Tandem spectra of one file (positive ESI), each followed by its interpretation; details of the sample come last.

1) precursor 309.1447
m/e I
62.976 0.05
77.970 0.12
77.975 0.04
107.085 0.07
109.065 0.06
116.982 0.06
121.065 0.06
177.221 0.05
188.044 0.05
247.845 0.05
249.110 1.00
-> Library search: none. Formula: undetermined. By mass alone: 121.065 C8H9O+, 109.065 C7H9O+, 107.085 C8H11+. Retention 137 s.

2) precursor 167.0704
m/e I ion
79.054 0.06 C6H7+ (C3H4O3 lost)
81.070 0.04 C6H9+ (C3H2O3 lost)
84.960 0.14
85.065 0.12 C5H9O+ (C4H2O2 lost)
93.070 0.05 C7H9+ (C2H2O3 lost)
107.049 0.05 C7H7O+ (C2H4O2 lost)
107.086 0.13
109.065 0.15 C7H9O+ (C2H2O2 lost)
121.065 0.06 C8H9O+ (CH2O2 lost)
121.101 0.06
123.044 0.08 C7H7O2+ (C2H4O lost)
123.080 0.04 C8H11O+ (CO2 lost)
125.060 0.04 C7H9O2+ (C2H2O lost)
125.096 0.04
149.060 0.06 C9H9O2+ (H2O lost)
149.096 0.07
152.047 0.04 C8H8O3+•
167.070 1.00 C9H11O3+ (precursor)
-> Likely formula C9H10O3 ([M+H]+, ion C9H11O3+). Retention 118 s.

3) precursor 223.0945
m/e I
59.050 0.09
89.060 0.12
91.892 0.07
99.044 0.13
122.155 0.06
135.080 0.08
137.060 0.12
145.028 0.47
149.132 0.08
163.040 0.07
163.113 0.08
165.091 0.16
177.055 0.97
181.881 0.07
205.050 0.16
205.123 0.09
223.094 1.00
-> Best ion formula, uncertain: C10H16NaO4+. A better scan would help confirm this. Retention 116 s.

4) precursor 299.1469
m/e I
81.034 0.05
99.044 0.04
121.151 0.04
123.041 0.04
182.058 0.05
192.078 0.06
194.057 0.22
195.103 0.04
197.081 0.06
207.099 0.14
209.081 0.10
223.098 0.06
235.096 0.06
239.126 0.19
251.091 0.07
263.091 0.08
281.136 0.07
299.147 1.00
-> Best ion formula, uncertain: C13H24NaO6+. Retention 116 s.

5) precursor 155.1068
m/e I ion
67.055 0.43 C5H7+ (C4H8O2 lost)
71.050 0.37 C4H7O+ (C5H8O lost)
81.070 0.44 C6H9+ (C3H6O2 lost)
85.065 0.16 C5H9O+ (C4H6O lost)
91.054 0.13 C7H7+ (C2H8O2 lost)
93.070 0.16 C7H9+ (C2H6O2 lost)
95.049 1.00 C6H7O+ (C3H8O lost)
95.086 0.68 C7H11+ (C2H4O2 lost)
97.065 0.33 C6H9O+ (C3H6O lost)
99.044 0.18 C5H7O2+ (C4H8 lost)
109.065 0.37 C7H9O+ (C2H6O lost)
109.101 0.50 C8H13+ (CH2O2 lost)
111.081 0.12 C7H11O+ (C2H4O lost)
123.044 0.37
127.112 0.30 C8H15O+ (CO lost)
137.096 0.22 C9H13O+ (H2O lost)
140.047 0.69
155.107 0.28 C9H15O2+ (precursor)
-> Likely formula C9H14O2 ([M+H]+, ion C9H15O2+). Retention 136 s.

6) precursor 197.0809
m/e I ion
73.029 0.26 C3H5O2+
81.070 0.06 C6H9+
91.054 0.06 C7H7+
93.070 0.10 C7H9+
95.049 0.06 C6H7O+
109.065 0.07 C7H9O+ (C3H4O3 lost)
119.086 0.07 C9H11+ (CH2O4 lost)
123.081 0.07 C8H11O+ (C2H2O3 lost)
125.060 0.32 C7H9O2+ (C3H4O2 lost)
137.060 0.08 C8H9O2+ (C2H4O2 lost)
137.096 0.11
151.039 1.00 C8H7O3+ (C2H6O lost)
151.076 0.10 C9H11O2+ (CH2O2 lost)
151.112 0.07
179.071 0.33 C10H11O3+ (H2O lost)
179.107 0.06
182.058 0.22 C9H10O4+•
197.081 0.19 C10H13O4+ (precursor)
-> Tentatively beta-Hydroxypropiovanillone, COc1cc(C(=O)CCO)ccc1O (C10H12O4, [M+H]+). Class: Organooxygen compounds. Retention 129 s.
Ranked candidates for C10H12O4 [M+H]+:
beta-Hydroxypropiovanillone, COc1cc(C(=O)CCO)ccc1O (0.55)
3-hydroxy-1-(3-hydroxy-4-methoxyphenyl)propan-1-one, COc1ccc(C(=O)CCO)cc1O (0.03)
none of these (0.42)

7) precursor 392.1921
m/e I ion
79.998 0.06
91.892 0.09
107.049 0.12 C7H7O+
141.934 0.06
144.067 0.07
163.076 0.37 C10H11O2+
167.070 0.80 C9H11O3+
195.102 0.29 C11H15O3+
213.112 1.00 C11H17O4+
-> [M+NH4]+ of C17H26O9; a weak lead is Dihydrosyringin, COc1cc(CCCO)cc(OC)c1OC1OC(CO)C(O)C(O)C1O or something close to it. Class: Organooxygen compounds. Retention 119 s.
Ranked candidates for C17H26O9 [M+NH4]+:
Dihydrosyringin, COc1cc(CCCO)cc(OC)c1OC1OC(CO)C(O)C(O)C1O (0.59)
none of these (0.41)

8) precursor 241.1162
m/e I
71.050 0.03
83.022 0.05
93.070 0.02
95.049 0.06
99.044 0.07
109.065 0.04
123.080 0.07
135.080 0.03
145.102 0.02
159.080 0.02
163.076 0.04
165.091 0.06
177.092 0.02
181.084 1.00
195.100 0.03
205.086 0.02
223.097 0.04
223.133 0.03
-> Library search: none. Formula: undetermined. By mass alone: 123.080 C8H11O+, 99.044 C5H7O2+. Retention 115 s.

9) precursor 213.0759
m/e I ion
95.049 0.05 C6H7O+
107.049 0.66 C7H7O+
107.086 0.04 C8H11+
123.044 0.09 C7H7O2+ (C3H6O3 lost)
125.060 0.07 C7H9O2+ (C3H4O3 lost)
135.044 0.19 C8H7O2+ (C2H6O3 lost)
135.080 0.09 C9H11O+ (CH2O4 lost)
140.047 0.75 C7H8O3+•
151.039 0.04 C8H7O3+ (C2H6O2 lost)
153.091 0.06
155.070 1.00 C8H11O3+ (C2H2O2 lost)
163.039 0.68 C9H7O3+ (CH6O2 lost)
163.075 0.17
167.070 0.73 C9H11O3+ (CH2O2 lost)
177.092 0.04
195.066 0.08 C10H11O4+ (H2O lost)
195.101 0.09
213.076 0.14 C10H13O5+ (precursor)
-> Tentatively Danielone, COc1cc(C(=O)CO)cc(OC)c1O (C10H12O5, [M+H]+). Retention 118 s.
Ranked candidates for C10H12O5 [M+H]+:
Danielone, COc1cc(C(=O)CO)cc(OC)c1O (0.67)
none of these (0.33)

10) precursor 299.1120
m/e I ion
95.050 0.12 C6H7O+
99.044 0.12 C5H7O2+
181.086 0.14 C10H13O3+
192.079 0.24 C11H12O3+•
194.058 0.93 C10H10O4+•
197.081 0.28 C10H13O4+
207.099 0.31
209.082 0.39 C11H13O4+ (C3H6O3 lost)
220.073 0.17 C12H12O4+•
223.097 0.21 C12H15O4+ (C2H4O3 lost)
235.098 0.15 C13H15O4+ (CH2O2 + H2O lost)
236.069 0.14 C12H12O5+•
239.125 0.41
251.091 0.35 C13H15O5+ (CH4O2 lost)
263.090 0.21
281.104 0.12
281.138 0.17
299.111 1.00 C14H19O7+ (precursor)
-> Best ion formula, uncertain: C14H19O7+. Retention 117 s.

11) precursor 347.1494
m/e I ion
77.973 0.04
153.055 0.04
183.081 0.04 C13H11O+
185.081 0.09 C9H13O4+
199.075 0.04
211.076 1.00 C14H11O2+
223.075 0.04
225.091 0.13 C15H13O2+
249.092 0.03
251.107 0.11 C17H15O2+ (C2H8O4 lost)
253.087 0.18
257.096 0.05 C19H13O+ (H10O5 lost)
269.117 0.05 C17H17O3+ (C2H6O3 lost)
275.107 0.16 C19H15O2+ (H8O4 lost)
293.117 0.06 C19H17O3+ (3 H2O lost)
311.128 0.07 C19H19O4+ (2 H2O lost)
311.888 0.07
311.919 0.05
-> [M+H]+ of C19H22O6; a weak lead is Oc1ccc2cc1-c1cc(ccc1O)CC(O)C(O)CC(O)C(O)C2 or something close to it. Retention 132 s.
Ranked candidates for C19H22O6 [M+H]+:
Oc1ccc2cc1-c1cc(ccc1O)CC(O)C(O)CC(O)C(O)C2 (0.35)
Oc1ccc2cc1-c1cc(ccc1O)CC(O)C(O)C(O)CC(O)C2 (0.11)
none of these (0.54)

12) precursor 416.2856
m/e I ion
84.106 0.06
87.044 0.06 C4H7O2+
89.060 1.00 C4H9O2+
91.892 0.09
103.039 0.07 C4H7O3+
133.086 0.67 C6H13O3+
177.112 0.21 C8H17O4+
231.037 0.06
253.217 0.07 C16H29O2+
295.737 0.07
371.227 0.21 C16H35O9+ (C2H7N lost)
-> Likely formula C18H38O9 ([M+NH4]+, ion C18H42NO9+). Class: Organooxygen compounds. Retention 138 s.
Ranked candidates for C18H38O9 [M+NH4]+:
3,6,9,12,15,18,21,24-octaoxahexacosan-1-ol, CCOCCOCCOCCOCCOCCOCCOCCOCCO (0.41)
none of these (0.59)

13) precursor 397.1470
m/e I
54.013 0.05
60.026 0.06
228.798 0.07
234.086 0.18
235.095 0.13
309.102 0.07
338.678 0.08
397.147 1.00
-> Best ion formula, uncertain: C17H26NaO9+. Retention 120 s.

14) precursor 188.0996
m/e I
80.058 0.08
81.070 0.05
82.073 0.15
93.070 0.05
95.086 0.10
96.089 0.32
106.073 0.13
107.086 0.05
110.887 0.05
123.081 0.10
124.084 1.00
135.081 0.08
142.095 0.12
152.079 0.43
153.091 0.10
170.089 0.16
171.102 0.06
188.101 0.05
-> Best ion formula, uncertain: C9H15O4+. What was isolated is the M+1 isotope of that ion. Retention 126 s.

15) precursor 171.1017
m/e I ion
55.055 0.31 C4H7+
67.055 0.19 C5H7+
69.070 0.16 C5H9+
72.081 0.21
79.055 0.37 C6H7+ (C3H8O3 lost)
81.070 0.26 C6H9+ (C3H6O3 lost)
83.086 0.28 C6H11+ (C3H4O3 lost)
93.070 0.44 C7H9+ (C2H6O3 lost)
97.101 0.39 C7H13+ (C2H2O3 lost)
100.112 0.44
107.086 1.00 C8H11+ (CH2O2 + H2O lost)
111.044 0.47 C6H7O2+ (C3H8O lost)
111.080 0.50 C7H11O+ (C2H4O2 lost)
125.096 0.74 C8H13O+ (CH2O2 lost)
135.081 0.24 C9H11O+ (2 H2O lost)
139.039 0.32
153.091 0.56 C9H13O2+ (H2O lost)
171.102 0.26 C9H15O3+ (precursor)
-> Likely formula C9H14O3 ([M+H]+, ion C9H15O3+). Retention 119 s.

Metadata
Species: Homo sapiens
MS platform: Q Exactive
Study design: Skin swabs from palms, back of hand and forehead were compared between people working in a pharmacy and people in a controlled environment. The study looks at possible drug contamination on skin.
Material: skin swab
Dataset: Pharm vs Control Skin study
Repository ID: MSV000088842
